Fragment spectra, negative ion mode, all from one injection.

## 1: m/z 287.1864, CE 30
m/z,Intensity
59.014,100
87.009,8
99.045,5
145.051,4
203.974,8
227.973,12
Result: Tentative composition C15H27O5-. Another ion of the same compound would help confirm this. Estimated probability 0.76. The spectrum may be mixed. Elutes at 7.5 min.
Peak formulas, by exact mass: m/z 59.014 C2H3O2- | m/z 87.009 C3H3O3- | m/z 99.045 C5H7O2-

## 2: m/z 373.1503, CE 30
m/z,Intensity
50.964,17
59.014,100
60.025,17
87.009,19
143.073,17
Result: Tentative composition C17H25O9-. This scan alone may not settle the call. Estimated probability 0.85. The spectrum may be mixed. Elutes at 7.5 min.
Peak formulas, by exact mass: m/z 59.014 C2H3O2- | m/z 87.009 C3H3O3-

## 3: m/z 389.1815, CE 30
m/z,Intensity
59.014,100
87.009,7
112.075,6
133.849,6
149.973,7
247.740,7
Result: Tentative composition C18H29O9-. Estimated probability 0.81. The spectrum may be mixed. Elutes at 7.5 min.
Peak formulas, by exact mass: m/z 59.014 C2H3O2- | m/z 87.009 C3H3O3-

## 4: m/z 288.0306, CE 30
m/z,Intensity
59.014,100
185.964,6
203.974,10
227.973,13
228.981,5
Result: Candidate ion formulas, none certain: C11H12Cl2N3O2-, score 0.37. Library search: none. The spectrum may be mixed. Elutes at 7.5 min.

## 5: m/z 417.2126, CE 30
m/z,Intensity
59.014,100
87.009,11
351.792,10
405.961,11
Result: Tentative composition C20H33O9-. Estimated probability 0.85. The spectrum may be mixed. Elutes at 7.5 min.
Peak formulas, by exact mass: m/z 59.014 C2H3O2- | m/z 87.009 C3H3O3-

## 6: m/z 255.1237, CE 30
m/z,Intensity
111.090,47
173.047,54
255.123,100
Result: Ion formula C13H19O5-; adduct and structure open. This scan alone may not settle the call. The spectrum may be mixed. Elutes at 7.5 min.

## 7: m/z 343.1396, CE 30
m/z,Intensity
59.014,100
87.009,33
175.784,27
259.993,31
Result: Tentative composition C16H23O8-. Estimated probability 0.89. The spectrum may be mixed. Elutes at 7.5 min.
Peak formulas, by exact mass: m/z 59.014 C2H3O2- | m/z 87.009 C3H3O3-

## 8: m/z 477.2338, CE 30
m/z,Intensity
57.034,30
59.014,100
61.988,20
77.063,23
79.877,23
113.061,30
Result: Tentative composition C22H37O11-. Estimated probability 0.86. The spectrum may be mixed. Elutes at 7.5 min.
Peak formulas, by exact mass: m/z 57.034 C3H5O- | m/z 59.014 C2H3O2- | m/z 113.061 C6H9O2-

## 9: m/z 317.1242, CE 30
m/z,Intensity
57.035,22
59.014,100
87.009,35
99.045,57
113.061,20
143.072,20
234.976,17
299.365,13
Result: Tentative composition C14H21O8-. Estimated probability 0.57. The spectrum may be mixed. Elutes at 7.5 min.
Peak formulas, by exact mass: m/z 57.035 C3H5O- | m/z 59.014 C2H3O2- | m/z 87.009 C3H3O3- | m/z 99.045 C5H7O2- | m/z 113.061 C6H9O2- | m/z 143.072 C7H11O3-

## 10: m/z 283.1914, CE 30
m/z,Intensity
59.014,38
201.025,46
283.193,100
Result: Tentative composition C16H27O4-. The spectrum may be mixed. Elutes at 7.5 min.

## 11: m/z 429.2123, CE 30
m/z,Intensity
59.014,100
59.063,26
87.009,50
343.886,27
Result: Tentative composition C21H33O9-. This scan alone may not settle the call. Estimated probability 0.83. The spectrum may be mixed. Elutes at 7.5 min.
Peak formulas, by exact mass: m/z 59.014 C2H3O2- | m/z 87.009 C3H3O3-

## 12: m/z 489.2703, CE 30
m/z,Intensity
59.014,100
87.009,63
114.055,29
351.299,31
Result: Tentative composition C24H41O10-. This scan alone may not settle the call. Estimated probability 0.81. The spectrum may be mixed. Elutes at 7.5 min.
Peak formulas, by exact mass: m/z 59.014 C2H3O2- | m/z 87.009 C3H3O3-

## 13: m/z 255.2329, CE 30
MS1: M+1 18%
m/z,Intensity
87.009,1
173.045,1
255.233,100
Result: Tentative composition C16H31O2-. This scan alone may not settle the call. Elutes at 7.5 min.

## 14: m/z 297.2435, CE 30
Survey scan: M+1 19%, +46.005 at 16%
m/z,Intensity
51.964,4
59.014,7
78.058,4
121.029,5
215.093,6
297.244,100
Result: Ion formula C18H33O3-; adduct and structure open. Elutes at 7.5 min.

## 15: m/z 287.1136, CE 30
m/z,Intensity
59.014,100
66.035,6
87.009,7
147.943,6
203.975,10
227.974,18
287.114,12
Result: Tentative composition C13H19O7-. Estimated probability 0.56. The spectrum may be mixed. Elutes at 7.5 min.
Peak formulas, by exact mass: m/z 59.014 C2H3O2- | m/z 87.009 C3H3O3- | m/z 287.114 C13H19O7- (precursor)

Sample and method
Species: Caenorhabditis elegans
Instrument: Thermo Orbitrap ID-X Tribrid
Study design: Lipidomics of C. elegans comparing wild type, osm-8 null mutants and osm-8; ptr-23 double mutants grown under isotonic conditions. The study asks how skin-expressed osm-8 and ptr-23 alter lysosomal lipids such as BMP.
Genotype: osm-8(dr170) mutant
Time: day 1 adult
Method: negative mode lipidomics, C18
Medium: NGM plates with OP50, 51 mM NaCl
Material: whole worms (day 1 adults)
Project: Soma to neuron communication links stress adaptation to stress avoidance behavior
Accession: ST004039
